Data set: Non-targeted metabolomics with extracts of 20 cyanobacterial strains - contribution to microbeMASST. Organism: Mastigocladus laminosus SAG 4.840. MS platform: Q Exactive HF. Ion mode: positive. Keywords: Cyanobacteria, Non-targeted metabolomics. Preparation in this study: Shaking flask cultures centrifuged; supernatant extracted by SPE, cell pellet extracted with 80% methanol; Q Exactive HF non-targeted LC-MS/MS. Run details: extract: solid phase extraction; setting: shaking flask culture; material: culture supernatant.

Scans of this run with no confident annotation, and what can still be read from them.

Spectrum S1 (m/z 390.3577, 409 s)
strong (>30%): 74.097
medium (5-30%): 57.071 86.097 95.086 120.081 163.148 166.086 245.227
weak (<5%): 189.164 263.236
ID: Tentative formulas, best first: C22H48NO4+, score 0.68. Assuming C22H48NO4+: fragment formulas: 189.164 C14H21+, 163.148 C12H19+, 95.086 C7H11+, 57.071 C4H9+.

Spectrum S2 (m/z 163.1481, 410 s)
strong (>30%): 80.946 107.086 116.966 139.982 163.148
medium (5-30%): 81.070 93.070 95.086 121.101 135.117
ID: Ion formula C12H19+; adduct and structure open.
Peak formulas, by exact mass: 163.148: C12H19+ (precursor); 135.117: C10H15+ (loss of C2H4); 121.101: C9H13+ (loss of C3H6); 107.086: C8H11+ (loss of C4H8); 95.086: C7H11+ (loss of C5H8); 93.070: C7H9+ (loss of C5H10); 81.070: C6H9+ (loss of C6H10)

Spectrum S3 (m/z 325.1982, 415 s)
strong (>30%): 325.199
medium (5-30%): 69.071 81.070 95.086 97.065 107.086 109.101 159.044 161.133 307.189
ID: Tentative formulas, best first: C16H30NaO5+, score 0.21. Neutral losses: H2O to 307.189. Small ions: 161.133 C12H17+, 109.101 C8H13+, 107.086 C8H11+, 97.065 C6H9O+, 95.086 C7H11+, 81.070 C6H9+, 69.071 C5H9+.

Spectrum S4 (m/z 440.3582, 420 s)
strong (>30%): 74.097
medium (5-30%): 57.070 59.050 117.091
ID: Small ions: 117.091 C6H13O2+, 74.097 C4H12N+, 57.070 C4H9+.

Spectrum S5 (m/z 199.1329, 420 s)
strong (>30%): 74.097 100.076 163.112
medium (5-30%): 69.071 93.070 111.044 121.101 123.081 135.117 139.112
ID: C11H19O3+; most likely C11H18O3 as [M+H]+. No structure assigned.
Peak formulas, by exact mass: 163.112: C11H15O+ (loss of 2 H2O); 139.112: C9H15O+ (loss of C2H4O2); 135.117: C10H15+ (loss of CH2O2 + H2O); 123.081: C8H11O+ (loss of C3H8O2); 121.101: C9H13+ (loss of C2H6O3); 111.044: C6H7O2+ (loss of C5H12O); 93.070: C7H9+ (loss of C4H10O3); 69.071: C5H9+ (loss of C6H10O3)

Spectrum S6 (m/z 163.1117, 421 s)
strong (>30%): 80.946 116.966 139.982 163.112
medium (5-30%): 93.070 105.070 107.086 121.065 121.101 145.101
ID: Best ion formula, uncertain: C11H15O+.

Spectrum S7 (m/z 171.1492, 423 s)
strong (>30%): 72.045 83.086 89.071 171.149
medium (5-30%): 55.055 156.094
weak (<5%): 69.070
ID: C9H19N2O+; most likely C9H18N2O as [M+H]+. No structure assigned.
Peak formulas, by exact mass: 171.149: C9H19N2O+ (precursor); 89.071: C3H9N2O+ (loss of C6H10); 83.086: C6H11+ (loss of C3H8N2O); 72.045: C3H6NO+ (loss of C6H13N); 69.070: C5H9+ (loss of C4H10N2O); 55.055: C4H7+ (loss of C5H12N2O)
Candidates for C9H18N2O [M+H]+, with the chance of each: 3-Cyclohexyl-1,1-dimethylurea, CN(C)C(=O)NC1CCCCC1 0.28; other 0.72

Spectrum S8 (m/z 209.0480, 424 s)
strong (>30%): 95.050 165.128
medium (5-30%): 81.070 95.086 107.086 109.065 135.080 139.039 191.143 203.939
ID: Likely inorganic or metal-containing ion. A better scan would help confirm this.

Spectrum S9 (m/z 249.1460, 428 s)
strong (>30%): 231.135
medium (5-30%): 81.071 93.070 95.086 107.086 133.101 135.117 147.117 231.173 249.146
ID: Tentative formulas, best first: C13H22NaO3+, score 0.38. Neutral losses: H2O to 231.135. Small ions: 135.117 C10H15+, 107.086 C8H11+, 95.086 C7H11+, 93.070 C7H9+, 81.071 C6H9+.

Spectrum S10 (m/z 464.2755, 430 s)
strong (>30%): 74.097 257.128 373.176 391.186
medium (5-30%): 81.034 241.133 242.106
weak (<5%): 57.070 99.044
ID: Small ions: 81.034 C5H5O+, 74.097 C4H12N+.

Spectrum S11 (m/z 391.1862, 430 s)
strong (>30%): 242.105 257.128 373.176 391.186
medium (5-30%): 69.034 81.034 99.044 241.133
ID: C20H27N2O6+; most likely C20H26N2O6 as [M+H]+. No structure assigned.
Peak formulas, by exact mass: 391.186: C20H27N2O6+ (precursor); 257.128: C15H17N2O2+ (loss of C5H10O4); 242.105: C14H14N2O2+•; 241.133: C15H17N2O+ (loss of C5H10O5); 99.044: C5H7O2+; 81.034: C5H5O+; 69.034: C4H5O+

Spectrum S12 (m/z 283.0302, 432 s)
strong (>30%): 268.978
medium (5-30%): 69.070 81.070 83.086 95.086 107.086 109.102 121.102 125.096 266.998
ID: Likely inorganic or metal-containing ion. A better scan would help confirm this.

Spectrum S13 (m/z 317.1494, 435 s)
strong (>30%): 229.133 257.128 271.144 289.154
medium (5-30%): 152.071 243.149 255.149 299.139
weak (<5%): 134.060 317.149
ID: C17H21N2O4+; most likely C17H20N2O4 as [M+H]+. No structure assigned.
Peak formulas, by exact mass: 317.149: C17H21N2O4+ (precursor); 257.128: C15H17N2O2+ (loss of C2H4O2); 243.149: C15H19N2O+ (loss of C2H2O3); 229.133: C14H17N2O+ (loss of C3H4O3); 152.071: C8H10NO2+ (loss of C9H11NO2); 134.060: C8H8NO+ (loss of C9H13NO3)
Candidates for C17H20N2O4 [M+H]+, with the chance of each: CCC1=C(C)C(=O)NC1=Cc1[nH]c(C=O)c(CCC(=O)O)c1C (in silico) 0.11; CCC1=C(C)C(=Cc2[nH]c(C=O)c(CCC(=O)O)c2C)NC1=O (in silico) 0.05; other 0.84

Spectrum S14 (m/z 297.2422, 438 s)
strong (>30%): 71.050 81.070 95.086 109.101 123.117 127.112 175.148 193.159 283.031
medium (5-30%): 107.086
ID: C18H33O3+; most likely C18H32O3 as [M+H]+. No structure assigned.
Peak formulas, by exact mass: 193.159: C13H21O+ (loss of C5H12O2); 127.112: C8H15O+ (loss of C10H18O2); 123.117: C9H15+ (loss of C9H18O3); 109.101: C8H13+ (loss of C10H20O3); 107.086: C8H11+ (loss of C10H22O3); 95.086: C7H11+; 81.070: C6H9+; 71.050: C4H7O+

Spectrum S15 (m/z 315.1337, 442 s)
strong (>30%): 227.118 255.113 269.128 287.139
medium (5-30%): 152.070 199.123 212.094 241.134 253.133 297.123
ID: [M+H]+ of C17H18N2O4; a weak lead is C=CC1=C(C)C(=O)NC1=Cc1[nH]c(C=O)c(CCC(=O)O)c1C or something close to it.
Peak formulas, by exact mass: 297.123: C17H17N2O3+ (loss of H2O); 269.128: C16H17N2O2+ (loss of CH2O2); 255.113: C15H15N2O2+ (loss of C2H4O2); 253.133: C16H17N2O+ (loss of CH2O3); 241.134: C15H17N2O+ (loss of C2H2O3); 227.118: C14H15N2O+ (loss of C3H4O3); 199.123: C13H15N2+ (loss of C4H4O4); 152.070: C8H10NO2+ (loss of C9H9NO2)
Candidates for C17H18N2O4 [M+H]+, with the chance of each: C=CC1=C(C)C(=O)NC1=Cc1[nH]c(C=O)c(CCC(=O)O)c1C 0.30; C=CC1=C(C)C(=Cc2[nH]c(C=O)c(CCC(=O)O)c2C)NC1=O 0.23; other 0.47

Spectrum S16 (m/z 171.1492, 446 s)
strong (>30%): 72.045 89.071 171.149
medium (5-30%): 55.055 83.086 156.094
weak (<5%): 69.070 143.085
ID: C9H19N2O+; most likely C9H18N2O as [M+H]+. No structure assigned.
Peak formulas, by exact mass: 171.149: C9H19N2O+ (precursor); 89.071: C3H9N2O+ (loss of C6H10); 83.086: C6H11+ (loss of C3H8N2O); 72.045: C3H6NO+ (loss of C6H13N); 69.070: C5H9+ (loss of C4H10N2O); 55.055: C4H7+ (loss of C5H12N2O)
Candidates for C9H18N2O [M+H]+, with the chance of each: 3-Cyclohexyl-1,1-dimethylurea, CN(C)C(=O)NC1CCCCC1 0.28; other 0.72

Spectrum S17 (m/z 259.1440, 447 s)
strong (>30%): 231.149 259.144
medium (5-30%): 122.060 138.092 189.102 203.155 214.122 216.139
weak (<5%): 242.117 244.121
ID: C15H19N2O2+; most likely C15H18N2O2 as [M+H]+. No structure assigned.
Peak formulas, by exact mass: 259.144: C15H19N2O2+ (precursor); 231.149: C14H19N2O+ (loss of CO); 216.139: C14H18NO+ (loss of HNCO); 214.122: C14H16NO+ (loss of CH3NO); 203.155: C13H19N2+ (loss of C2O2); 189.102: C11H13N2O+ (loss of C4H6O); 138.092: C8H12NO+ (loss of C7H7NO); 122.060: C7H8NO+ (loss of C8H11NO)

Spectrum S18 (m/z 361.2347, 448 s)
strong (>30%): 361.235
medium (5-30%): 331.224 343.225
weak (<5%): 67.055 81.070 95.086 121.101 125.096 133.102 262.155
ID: Best ion formula, uncertain: C20H34NaO4+.
Peak formulas, by exact mass: 361.235: C20H34NaO4+ (precursor); 343.225: C20H32NaO3+ (loss of H2O); 331.224: C19H32NaO3+ (loss of CH2O); 133.102: C10H13+; 125.096: C8H13O+; 121.101: C9H13+; 95.086: C7H11+; 81.070: C6H9+; 67.055: C5H7+

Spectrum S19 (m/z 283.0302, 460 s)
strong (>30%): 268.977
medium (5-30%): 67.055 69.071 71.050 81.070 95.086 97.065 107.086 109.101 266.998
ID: Small ions: 81.070 C6H9+, 71.050 C4H7O+, 67.055 C5H7+.

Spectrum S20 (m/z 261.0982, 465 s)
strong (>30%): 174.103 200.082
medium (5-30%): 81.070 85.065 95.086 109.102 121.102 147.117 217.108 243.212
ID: C12H13N4O3+; most likely C12H12N4O3 as [M+H]+. No structure assigned.
Peak formulas, by exact mass: 217.108: C11H13N4O+ (loss of CO2); 200.082: C11H10N3O+ (loss of CH3NO2); 174.103: C10H12N3+ (loss of C2HNO3); 121.102: C9H13+ (loss of C3N4O3); 85.065: C5H9O+ (loss of C7H4N4O2); 81.070: C6H9+ (loss of C6H4N4O3)

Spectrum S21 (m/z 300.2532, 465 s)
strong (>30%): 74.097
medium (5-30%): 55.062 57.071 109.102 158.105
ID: C17H34NO3+; most likely C17H33NO3 as [M+H]+. No structure assigned.
Peak formulas, by exact mass: 109.102: C8H13+ (loss of C9H21NO3); 74.097: C4H12N+; 57.071: C4H9+

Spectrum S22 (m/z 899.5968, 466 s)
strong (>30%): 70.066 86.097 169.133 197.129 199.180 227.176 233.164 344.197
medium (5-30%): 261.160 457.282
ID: Small ions: 169.133 C9H17N2O+, 86.097 C5H12N+, 70.066 C4H8N+. Possible markers: 86.097 (leucine or isoleucine immonium), 70.066 (proline immonium).

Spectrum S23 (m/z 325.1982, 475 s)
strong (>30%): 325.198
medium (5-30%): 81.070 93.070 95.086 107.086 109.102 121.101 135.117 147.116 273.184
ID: Best ion formula, uncertain: C16H30NaO5+. This spectrum alone may not be enough to confirm it.
Peak formulas, by exact mass: 325.198: C16H30NaO5+ (precursor); 147.116: C11H15+ (loss of C5H15NaO5); 135.117: C10H15+ (loss of C6H15NaO5); 121.101: C9H13+; 109.102: C8H13+; 107.086: C8H11+; 95.086: C7H11+; 93.070: C7H9+; 81.070: C6H9+

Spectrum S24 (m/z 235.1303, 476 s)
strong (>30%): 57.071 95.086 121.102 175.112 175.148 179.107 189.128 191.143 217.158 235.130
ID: Ion formula C12H20NaO3+; adduct and structure open. This ion alone may not settle the call.
Peak formulas, by exact mass: 235.130: C12H20NaO3+ (precursor); 179.107: C11H15O2+ (loss of CH5NaO); 175.112: C12H15O+ (loss of H5NaO2); 121.102: C9H13+ (loss of C3H7NaO3); 95.086: C7H11+ (loss of C5H9NaO3); 57.071: C4H9+ (loss of C8H11NaO3)

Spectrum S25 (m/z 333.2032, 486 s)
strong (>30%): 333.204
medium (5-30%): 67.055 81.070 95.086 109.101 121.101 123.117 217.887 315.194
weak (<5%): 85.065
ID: Best ion formula, uncertain: C18H30NaO4+. This ion alone may not settle the call.
Peak formulas, by exact mass: 333.204: C18H30NaO4+ (precursor); 315.194: C18H28NaO3+ (loss of H2O); 123.117: C9H15+; 121.101: C9H13+; 109.101: C8H13+; 95.086: C7H11+; 85.065: C5H9O+; 81.070: C6H9+; 67.055: C5H7+

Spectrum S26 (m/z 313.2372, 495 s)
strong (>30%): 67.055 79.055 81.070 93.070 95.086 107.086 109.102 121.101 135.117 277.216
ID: Tentatively the lipid FA 18:1;O3 (C18H34O5, [M+H-H2O]+).
Peak formulas, by exact mass: 277.216: C18H29O2+ (loss of 2 H2O); 135.117: C10H15+ (loss of C8H18O4); 121.101: C9H13+ (loss of C9H20O4); 109.102: C8H13+; 107.086: C8H11+; 95.086: C7H11+; 93.070: C7H9+; 81.070: C6H9+; 79.055: C6H7+; 67.055: C5H7+

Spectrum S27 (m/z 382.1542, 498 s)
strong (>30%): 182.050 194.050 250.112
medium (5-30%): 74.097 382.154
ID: Likely CSc1nc(NCC=C(C)C)c2ncn(C3OC(CO)C(O)C3O)c2n1 (C16H23N5O4S, [M+H]+). Likely class: Purine nucleosides.
Peak formulas, by exact mass: 382.154: C16H24N5O4S+ (precursor); 74.097: C4H12N+
Candidates for C16H23N5O4S [M+H]+, with the chance of each: CSc1nc(NCC=C(C)C)c2ncn(C3OC(CO)C(O)C3O)c2n1 0.77; other 0.23

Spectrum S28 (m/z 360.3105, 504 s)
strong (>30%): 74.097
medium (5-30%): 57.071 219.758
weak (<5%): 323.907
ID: Best ion formula, uncertain: C20H42NO4+.
Peak formulas, by exact mass: 74.097: C4H12N+; 57.071: C4H9+

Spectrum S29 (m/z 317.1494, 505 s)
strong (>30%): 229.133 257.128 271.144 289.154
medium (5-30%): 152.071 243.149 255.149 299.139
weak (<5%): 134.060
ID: C17H21N2O4+; most likely C17H20N2O4 as [M+H]+. No structure assigned. Likely class: Tetrapyrroles and derivatives.
Peak formulas, by exact mass: 299.139: C17H19N2O3+ (loss of H2O); 271.144: C16H19N2O2+ (loss of CH2O2); 257.128: C15H17N2O2+ (loss of C2H4O2); 255.149: C16H19N2O+ (loss of CH2O3); 243.149: C15H19N2O+ (loss of C2H2O3); 229.133: C14H17N2O+ (loss of C3H4O3); 152.071: C8H10NO2+ (loss of C9H11NO2); 134.060: C8H8NO+ (loss of C9H13NO3)
Candidates for C17H20N2O4 [M+H]+, with the chance of each: CCC1=C(C)C(=O)NC1=Cc1[nH]c(C=O)c(CCC(=O)O)c1C (in silico) 0.11; CCC1=C(C)C(=Cc2[nH]c(C=O)c(CCC(=O)O)c2C)NC1=O (in silico) 0.05; other 0.84

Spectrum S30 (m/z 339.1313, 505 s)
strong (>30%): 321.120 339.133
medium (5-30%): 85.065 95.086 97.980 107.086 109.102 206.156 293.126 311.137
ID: Ion formula C17H20N2NaO4+; adduct and structure open. This ion alone may not settle the call.

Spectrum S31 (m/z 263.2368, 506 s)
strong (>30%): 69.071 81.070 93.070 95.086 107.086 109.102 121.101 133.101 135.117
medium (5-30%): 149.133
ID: Ion formula C18H31O+; adduct and structure open. Likely class: Fatty Acyls.
Peak formulas, by exact mass: 149.133: C11H17+ (loss of C7H14O); 135.117: C10H15+ (loss of C8H16O); 133.101: C10H13+ (loss of C8H18O); 121.101: C9H13+ (loss of C9H18O); 109.102: C8H13+ (loss of C10H18O); 107.086: C8H11+ (loss of C10H20O); 95.086: C7H11+ (loss of C11H20O); 93.070: C7H9+ (loss of C11H22O); 81.070: C6H9+ (loss of C12H22O); 69.071: C5H9+ (loss of C13H22O)

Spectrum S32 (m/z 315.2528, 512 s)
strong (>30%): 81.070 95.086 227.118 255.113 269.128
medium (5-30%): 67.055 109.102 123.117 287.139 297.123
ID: Ion formula C18H35O4+; adduct and structure open. Some main peaks are unassigned, so the spectrum may be mixed.

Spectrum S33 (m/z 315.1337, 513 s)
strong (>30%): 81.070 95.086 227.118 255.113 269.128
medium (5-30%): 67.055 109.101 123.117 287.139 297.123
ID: C17H19N2O4+; most likely C17H18N2O4 as [M+H]+. No structure assigned. A better scan would help confirm this.
Peak formulas, by exact mass: 297.123: C17H17N2O3+ (loss of H2O); 269.128: C16H17N2O2+ (loss of CH2O2); 255.113: C15H15N2O2+ (loss of C2H4O2); 227.118: C14H15N2O+ (loss of C3H4O3); 123.117: C9H15+ (loss of C8H4N2O4); 109.101: C8H13+; 95.086: C7H11+; 81.070: C6H9+; 67.055: C5H7+
Candidates for C17H18N2O4 [M+H]+, with the chance of each: C=CC1=C(C)C(=O)NC1=Cc1[nH]c(C=O)c(CCC(=O)O)c1C 0.33; C=CC1=C(C)C(=Cc2[nH]c(C=O)c(CCC(=O)O)c2C)NC1=O 0.18; other 0.49

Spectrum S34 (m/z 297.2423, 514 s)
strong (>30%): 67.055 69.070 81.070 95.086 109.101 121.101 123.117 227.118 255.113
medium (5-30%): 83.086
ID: Tentatively the lipid FA 18:1;O2 (C18H34O4, [M+H-H2O]+).
Peak formulas, by exact mass: 123.117: C9H15+ (loss of C9H18O3); 121.101: C9H13+ (loss of C9H20O3); 109.101: C8H13+ (loss of C10H20O3); 95.086: C7H11+; 83.086: C6H11+; 81.070: C6H9+; 69.070: C5H9+; 67.055: C5H7+
